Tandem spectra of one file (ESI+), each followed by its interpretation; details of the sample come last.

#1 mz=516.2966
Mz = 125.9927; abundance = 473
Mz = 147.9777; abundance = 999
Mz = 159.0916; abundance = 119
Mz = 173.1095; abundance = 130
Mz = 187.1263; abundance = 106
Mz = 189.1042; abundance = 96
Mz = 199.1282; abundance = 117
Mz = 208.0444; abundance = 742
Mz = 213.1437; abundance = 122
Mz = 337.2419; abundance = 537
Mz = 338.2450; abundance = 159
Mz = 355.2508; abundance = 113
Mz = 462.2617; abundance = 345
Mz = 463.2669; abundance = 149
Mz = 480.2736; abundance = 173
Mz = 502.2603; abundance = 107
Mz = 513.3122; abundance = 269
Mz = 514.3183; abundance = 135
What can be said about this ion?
Neutral losses: 2 H2O to 480.2736. Fragments with one fitting formula: 159.0916 C10H11N2+. No formula scored well. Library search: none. Observed at 221 s.

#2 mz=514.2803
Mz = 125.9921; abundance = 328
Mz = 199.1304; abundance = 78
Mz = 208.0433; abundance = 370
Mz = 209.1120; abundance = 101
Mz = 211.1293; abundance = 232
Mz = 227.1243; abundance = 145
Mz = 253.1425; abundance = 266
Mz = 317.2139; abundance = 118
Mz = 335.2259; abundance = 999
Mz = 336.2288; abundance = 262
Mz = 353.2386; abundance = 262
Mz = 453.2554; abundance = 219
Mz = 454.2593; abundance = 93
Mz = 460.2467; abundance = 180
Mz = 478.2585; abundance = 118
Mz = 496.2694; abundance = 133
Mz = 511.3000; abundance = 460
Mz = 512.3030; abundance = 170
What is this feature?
Neutral losses: H2O to 496.2694, 2 H2O to 478.2585, 3 H2O to 460.2467. No formula scored well. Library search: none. Observed at 210 s.

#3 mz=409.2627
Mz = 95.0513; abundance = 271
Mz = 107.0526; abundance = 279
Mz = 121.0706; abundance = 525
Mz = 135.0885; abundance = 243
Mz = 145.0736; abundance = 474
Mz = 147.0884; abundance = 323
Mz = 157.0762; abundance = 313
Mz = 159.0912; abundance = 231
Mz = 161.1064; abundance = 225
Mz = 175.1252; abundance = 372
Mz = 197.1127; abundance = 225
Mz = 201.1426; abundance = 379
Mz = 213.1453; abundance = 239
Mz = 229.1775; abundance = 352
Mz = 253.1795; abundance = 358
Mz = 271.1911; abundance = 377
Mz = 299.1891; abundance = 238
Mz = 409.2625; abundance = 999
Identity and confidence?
Fragments with one fitting formula: 159.0912 C10H11N2+, 157.0762 C10H9N2+. Often a marker: 159.0912 (tryptophan immonium); isomers are possible. No formula scored well. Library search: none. Observed at 218 s.

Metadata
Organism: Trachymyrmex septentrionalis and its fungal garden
Instrument: impact HD
Study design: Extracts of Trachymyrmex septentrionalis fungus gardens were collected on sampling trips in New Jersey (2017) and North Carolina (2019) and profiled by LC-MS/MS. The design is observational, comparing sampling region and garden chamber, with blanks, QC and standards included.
Run details: latitude and longitude as deposited: 39.72 N, 74.69 W; extract: dichloromethane:methanol 2:1; chamber: top; material: fungus garden
Title: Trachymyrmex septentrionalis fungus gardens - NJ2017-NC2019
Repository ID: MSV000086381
